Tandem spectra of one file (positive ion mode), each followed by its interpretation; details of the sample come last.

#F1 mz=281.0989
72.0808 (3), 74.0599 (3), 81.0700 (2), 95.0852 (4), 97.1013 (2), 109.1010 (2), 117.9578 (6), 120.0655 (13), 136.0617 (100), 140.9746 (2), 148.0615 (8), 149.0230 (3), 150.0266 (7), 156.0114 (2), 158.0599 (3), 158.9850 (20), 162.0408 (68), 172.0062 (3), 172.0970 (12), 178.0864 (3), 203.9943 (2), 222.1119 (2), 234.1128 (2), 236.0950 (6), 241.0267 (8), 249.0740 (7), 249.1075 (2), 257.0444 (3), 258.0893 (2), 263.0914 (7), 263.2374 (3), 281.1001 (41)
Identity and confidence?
Tentatively 3-hydroxy-2-(7H-purin-6-ylcarbamoylamino)butanoic acid, CC(O)C(NC(=O)Nc1ncnc2nc[nH]c12)C(=O)O (C10H12N6O4, [M+H]+). It comes off at 44 s.
Chance of each structure for C10H12N6O4 [M+H]+: 3-hydroxy-2-(7H-purin-6-ylcarbamoylamino)butanoic acid, CC(O)C(NC(=O)Nc1ncnc2nc[nH]c12)C(=O)O, p=61%; not listed, p=39%
Fragment ions: 120.0655 C4H10NO3+; 136.0617 C5H6N5+; 148.0615 C6H6N5+; 162.0408 C6H4N5O+; 281.1001 C10H13N6O4+ precursor

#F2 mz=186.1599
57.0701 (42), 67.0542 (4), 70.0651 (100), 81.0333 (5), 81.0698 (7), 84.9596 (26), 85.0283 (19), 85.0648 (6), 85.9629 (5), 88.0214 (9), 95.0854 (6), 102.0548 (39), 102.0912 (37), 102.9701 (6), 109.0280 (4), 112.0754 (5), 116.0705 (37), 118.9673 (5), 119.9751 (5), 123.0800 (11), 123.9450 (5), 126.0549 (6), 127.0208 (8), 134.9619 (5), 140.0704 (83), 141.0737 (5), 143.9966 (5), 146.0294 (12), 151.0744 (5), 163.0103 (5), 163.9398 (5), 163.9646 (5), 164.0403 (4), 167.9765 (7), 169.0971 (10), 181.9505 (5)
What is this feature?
Small ions: 112.0754 C6H10NO+, 102.0912 C5H12NO+, 95.0854 C7H11+, 85.0648 C5H9O+, 81.0698 C6H9+, 70.0651 C4H8N+, 57.0701 C4H9+. No formula scored well. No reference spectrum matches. It comes off at 56 s.

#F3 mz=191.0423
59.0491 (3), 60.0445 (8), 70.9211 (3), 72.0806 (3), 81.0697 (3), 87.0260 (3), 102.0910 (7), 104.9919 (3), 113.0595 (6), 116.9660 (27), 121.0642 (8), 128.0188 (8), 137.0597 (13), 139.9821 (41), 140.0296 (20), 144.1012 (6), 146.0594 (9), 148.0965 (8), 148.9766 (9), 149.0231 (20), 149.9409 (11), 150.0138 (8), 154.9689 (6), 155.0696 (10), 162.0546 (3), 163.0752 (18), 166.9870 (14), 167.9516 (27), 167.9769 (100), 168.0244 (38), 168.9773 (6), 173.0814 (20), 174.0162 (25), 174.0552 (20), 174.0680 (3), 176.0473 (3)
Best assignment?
Ion formula C7H8N2NaO3+; adduct and structure open. Another ion of the same compound would help confirm this. It comes off at 57 s.

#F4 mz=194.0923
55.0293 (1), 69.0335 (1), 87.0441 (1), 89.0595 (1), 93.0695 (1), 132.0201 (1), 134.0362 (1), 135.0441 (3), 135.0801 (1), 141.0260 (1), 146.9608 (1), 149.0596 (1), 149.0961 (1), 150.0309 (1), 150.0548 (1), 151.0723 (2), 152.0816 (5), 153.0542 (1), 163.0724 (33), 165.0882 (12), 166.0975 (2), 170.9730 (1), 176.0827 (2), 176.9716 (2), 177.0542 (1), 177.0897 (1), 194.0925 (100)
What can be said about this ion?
Ion formula C9H12N3O2+; adduct and structure open. A better scan would help confirm this. It comes off at 60 s.

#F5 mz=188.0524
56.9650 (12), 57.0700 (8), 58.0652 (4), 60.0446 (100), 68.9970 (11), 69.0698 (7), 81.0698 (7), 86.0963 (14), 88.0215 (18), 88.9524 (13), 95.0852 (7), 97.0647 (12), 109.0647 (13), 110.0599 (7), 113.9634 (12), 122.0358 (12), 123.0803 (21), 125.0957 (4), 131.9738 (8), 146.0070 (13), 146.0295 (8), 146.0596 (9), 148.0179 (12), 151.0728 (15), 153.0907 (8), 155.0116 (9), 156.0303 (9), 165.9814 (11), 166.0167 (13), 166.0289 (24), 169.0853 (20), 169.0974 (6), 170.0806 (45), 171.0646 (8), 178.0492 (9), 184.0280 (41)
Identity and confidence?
Small ions: 60.0446 C2H6NO+. No formula scored well. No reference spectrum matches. It comes off at 73 s.

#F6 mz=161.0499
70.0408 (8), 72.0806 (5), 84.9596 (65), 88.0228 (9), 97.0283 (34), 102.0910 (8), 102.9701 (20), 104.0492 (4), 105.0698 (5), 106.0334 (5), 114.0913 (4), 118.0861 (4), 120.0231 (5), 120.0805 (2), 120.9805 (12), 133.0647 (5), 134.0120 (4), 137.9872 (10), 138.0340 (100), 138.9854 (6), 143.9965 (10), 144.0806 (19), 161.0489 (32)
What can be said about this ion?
No formula scored well. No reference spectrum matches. It comes off at 75 s.

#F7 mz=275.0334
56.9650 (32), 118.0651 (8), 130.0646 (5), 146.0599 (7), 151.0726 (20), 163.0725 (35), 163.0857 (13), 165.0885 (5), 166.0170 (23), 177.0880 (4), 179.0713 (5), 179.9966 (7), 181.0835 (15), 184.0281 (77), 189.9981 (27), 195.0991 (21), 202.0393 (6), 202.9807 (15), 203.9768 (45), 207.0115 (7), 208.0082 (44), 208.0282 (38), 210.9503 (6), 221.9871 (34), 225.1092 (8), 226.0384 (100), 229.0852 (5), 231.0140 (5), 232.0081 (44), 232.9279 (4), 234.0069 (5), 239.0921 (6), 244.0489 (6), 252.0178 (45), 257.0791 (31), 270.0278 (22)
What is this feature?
Small ions: 130.0646 C9H8N+, 118.0651 C8H8N+. No formula scored well. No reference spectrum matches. It comes off at 77 s.

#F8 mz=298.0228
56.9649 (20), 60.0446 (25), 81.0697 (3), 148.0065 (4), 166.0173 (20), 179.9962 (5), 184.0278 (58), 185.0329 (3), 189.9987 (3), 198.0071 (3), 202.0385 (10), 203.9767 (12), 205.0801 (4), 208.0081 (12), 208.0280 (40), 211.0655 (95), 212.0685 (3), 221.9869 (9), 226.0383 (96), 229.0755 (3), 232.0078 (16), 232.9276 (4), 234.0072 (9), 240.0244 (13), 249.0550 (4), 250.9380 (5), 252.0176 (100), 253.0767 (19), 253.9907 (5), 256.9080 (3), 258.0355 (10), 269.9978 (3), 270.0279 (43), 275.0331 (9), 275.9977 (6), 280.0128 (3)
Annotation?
Precursor loses CO to 270.0279, CH2O2 to 252.0176. Small ions: 60.0446 C2H6NO+. No formula scored well. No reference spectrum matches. It comes off at 78 s.

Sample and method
Sample origin: Alternaria
Acquired on: Q Exactive
Extract: ethyl acetate
Material: fungal culture extract
Method: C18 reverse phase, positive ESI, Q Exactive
Time: 3 weeks
Project: Chemical and Genetic Fungal Diversity
